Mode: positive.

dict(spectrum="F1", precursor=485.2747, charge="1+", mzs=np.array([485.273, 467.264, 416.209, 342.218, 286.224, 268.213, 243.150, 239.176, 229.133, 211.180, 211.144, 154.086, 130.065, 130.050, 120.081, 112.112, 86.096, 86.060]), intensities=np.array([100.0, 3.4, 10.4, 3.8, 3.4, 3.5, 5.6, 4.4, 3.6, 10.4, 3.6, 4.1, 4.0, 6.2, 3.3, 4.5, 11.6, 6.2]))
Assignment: Neutral losses: H2O to 467.264. Low-mass fragments fit 130.065 C9H8N+, 130.050 C5H8NO3+, 120.081 C8H10N+, 112.112 C7H14N+, 86.096 C5H12N+, 86.060 C4H8NO+. Elutes at 3.7 min.

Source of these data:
Species: Amycolatopsis
Mass spectrometer: Q-Exactive
Preparation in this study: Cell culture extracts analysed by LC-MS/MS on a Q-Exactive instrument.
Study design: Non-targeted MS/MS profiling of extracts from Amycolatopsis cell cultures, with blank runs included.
Run details: method: Q-Exactive LC-MS/MS; material: cell culture extract
Title: Amycolatopsis Extracts
